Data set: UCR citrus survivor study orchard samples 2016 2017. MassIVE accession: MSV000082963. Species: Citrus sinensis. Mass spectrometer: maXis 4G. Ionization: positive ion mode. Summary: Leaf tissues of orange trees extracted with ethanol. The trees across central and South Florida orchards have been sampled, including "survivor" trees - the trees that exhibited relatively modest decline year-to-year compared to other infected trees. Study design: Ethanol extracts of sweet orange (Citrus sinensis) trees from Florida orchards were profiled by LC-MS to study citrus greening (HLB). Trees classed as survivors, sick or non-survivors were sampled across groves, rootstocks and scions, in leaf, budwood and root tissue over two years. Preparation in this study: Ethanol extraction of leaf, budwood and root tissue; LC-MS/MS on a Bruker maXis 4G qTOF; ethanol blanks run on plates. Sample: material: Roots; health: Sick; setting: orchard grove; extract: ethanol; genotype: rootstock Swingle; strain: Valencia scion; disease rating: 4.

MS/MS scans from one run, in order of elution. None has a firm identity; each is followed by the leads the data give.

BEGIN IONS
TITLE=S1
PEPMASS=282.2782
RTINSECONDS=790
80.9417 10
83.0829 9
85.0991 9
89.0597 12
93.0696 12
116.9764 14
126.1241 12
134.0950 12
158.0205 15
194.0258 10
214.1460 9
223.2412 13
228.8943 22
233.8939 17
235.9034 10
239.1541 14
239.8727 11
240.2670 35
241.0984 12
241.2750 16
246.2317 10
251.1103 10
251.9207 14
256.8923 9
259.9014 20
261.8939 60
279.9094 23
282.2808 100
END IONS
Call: Tentative composition C18H36NO+. This scan alone may not settle the call. Much of the strong signal is not assigned to this ion.

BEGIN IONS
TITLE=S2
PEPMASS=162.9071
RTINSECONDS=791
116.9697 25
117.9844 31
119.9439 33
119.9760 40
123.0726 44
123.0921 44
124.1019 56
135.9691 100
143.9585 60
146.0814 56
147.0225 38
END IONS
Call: Not annotated.

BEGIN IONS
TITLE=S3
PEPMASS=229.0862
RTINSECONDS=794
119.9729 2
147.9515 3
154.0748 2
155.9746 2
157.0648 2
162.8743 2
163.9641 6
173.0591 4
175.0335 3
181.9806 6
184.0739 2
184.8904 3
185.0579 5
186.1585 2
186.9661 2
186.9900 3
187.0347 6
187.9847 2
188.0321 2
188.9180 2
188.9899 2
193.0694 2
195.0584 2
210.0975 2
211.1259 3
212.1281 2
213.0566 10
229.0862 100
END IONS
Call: Tentative composition C14H13O3+.

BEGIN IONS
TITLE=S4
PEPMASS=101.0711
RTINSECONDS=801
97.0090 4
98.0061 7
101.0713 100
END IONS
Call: Tentative composition C4H9N2O+.

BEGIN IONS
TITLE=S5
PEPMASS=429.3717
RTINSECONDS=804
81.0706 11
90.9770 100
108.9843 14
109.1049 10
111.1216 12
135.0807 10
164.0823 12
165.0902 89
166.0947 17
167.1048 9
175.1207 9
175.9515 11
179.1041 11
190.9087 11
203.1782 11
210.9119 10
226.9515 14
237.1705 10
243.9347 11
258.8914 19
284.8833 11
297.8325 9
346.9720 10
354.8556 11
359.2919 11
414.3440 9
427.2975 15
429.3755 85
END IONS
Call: Composition C29H49O2+; not identified further. This scan alone may not settle the call. Much of the strong signal is not assigned to this ion.

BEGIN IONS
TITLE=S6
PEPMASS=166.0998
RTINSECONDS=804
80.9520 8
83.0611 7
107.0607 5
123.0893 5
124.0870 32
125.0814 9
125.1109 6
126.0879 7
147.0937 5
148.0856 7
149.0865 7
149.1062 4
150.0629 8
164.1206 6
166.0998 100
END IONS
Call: No annotation.

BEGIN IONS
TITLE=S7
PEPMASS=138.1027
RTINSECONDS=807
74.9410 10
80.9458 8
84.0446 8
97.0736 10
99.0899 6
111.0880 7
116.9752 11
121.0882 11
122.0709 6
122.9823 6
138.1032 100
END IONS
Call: Tentative composition C7H12N3+.

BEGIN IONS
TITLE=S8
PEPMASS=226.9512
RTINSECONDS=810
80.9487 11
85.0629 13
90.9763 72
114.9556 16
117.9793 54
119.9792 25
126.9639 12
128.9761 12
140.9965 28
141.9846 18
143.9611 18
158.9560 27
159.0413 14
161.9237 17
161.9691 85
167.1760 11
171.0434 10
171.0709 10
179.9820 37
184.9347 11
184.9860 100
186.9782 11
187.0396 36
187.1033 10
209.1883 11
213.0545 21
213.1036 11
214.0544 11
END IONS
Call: Reads as inorganic or metal-containing ion. This scan alone may not settle the call.

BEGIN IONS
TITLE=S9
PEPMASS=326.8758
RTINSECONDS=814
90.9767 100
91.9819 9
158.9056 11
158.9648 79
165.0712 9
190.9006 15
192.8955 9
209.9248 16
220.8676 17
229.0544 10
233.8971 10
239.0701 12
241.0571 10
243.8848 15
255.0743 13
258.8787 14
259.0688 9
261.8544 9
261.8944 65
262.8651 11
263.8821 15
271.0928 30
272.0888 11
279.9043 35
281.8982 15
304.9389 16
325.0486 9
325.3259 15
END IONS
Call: Reads as inorganic or metal-containing ion.

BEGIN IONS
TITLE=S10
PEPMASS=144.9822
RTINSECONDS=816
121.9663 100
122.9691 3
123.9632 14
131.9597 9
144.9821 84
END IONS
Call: Reads as inorganic or metal-containing ion.

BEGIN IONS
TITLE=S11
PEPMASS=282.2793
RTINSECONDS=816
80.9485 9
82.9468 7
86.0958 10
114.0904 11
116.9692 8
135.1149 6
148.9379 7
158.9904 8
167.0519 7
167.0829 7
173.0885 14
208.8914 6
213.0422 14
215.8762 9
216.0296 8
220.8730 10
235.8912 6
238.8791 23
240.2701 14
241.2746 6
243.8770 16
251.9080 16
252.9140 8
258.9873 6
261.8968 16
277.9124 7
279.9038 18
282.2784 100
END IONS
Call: Tentative composition C18H36NO+.

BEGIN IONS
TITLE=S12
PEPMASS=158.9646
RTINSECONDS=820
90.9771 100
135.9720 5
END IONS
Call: Probably not a sample metabolite as such: salt cluster ion, C2H2O4Na3+. This scan alone may not settle the call.

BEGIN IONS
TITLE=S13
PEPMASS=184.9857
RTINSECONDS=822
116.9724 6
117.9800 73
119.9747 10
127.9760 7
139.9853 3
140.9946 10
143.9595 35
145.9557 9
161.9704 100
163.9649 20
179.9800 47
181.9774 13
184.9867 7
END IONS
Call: Reads as inorganic or metal-containing ion.

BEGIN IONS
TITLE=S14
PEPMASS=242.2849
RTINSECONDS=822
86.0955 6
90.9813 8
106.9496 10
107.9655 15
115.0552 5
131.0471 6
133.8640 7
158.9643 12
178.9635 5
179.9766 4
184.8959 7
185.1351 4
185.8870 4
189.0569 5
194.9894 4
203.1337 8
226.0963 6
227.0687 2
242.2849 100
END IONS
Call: Tentative composition C16H36N+. This scan alone may not settle the call.

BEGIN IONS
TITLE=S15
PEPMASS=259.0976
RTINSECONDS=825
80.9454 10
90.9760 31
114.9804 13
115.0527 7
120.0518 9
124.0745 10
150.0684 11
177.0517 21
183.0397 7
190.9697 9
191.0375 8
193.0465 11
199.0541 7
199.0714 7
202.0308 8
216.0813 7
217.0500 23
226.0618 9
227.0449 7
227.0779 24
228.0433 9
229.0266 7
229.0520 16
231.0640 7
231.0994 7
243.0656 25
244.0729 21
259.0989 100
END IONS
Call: Losses from the precursor: C3H6 to 217.0500.

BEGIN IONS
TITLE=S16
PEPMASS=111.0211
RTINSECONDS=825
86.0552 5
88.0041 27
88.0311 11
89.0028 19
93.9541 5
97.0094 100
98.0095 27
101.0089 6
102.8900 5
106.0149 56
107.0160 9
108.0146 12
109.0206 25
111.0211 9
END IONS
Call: Tentative composition C2H8O3P+. This scan alone may not settle the call.

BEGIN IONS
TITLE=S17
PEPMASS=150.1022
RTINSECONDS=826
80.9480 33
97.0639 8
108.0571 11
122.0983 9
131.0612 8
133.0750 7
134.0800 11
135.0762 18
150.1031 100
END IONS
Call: Tentative composition C8H12N3+. This scan alone may not settle the call.

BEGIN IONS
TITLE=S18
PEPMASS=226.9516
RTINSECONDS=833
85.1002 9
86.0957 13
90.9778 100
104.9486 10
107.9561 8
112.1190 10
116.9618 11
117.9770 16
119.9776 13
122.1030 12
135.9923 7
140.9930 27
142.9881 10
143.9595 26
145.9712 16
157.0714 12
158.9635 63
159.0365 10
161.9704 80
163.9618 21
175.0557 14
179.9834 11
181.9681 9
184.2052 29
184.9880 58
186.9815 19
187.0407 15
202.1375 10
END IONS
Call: Reads as inorganic or metal-containing ion.

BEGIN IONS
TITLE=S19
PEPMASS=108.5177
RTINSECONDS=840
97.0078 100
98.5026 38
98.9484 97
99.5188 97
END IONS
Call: Reads as inorganic or metal-containing ion. This scan alone may not settle the call.
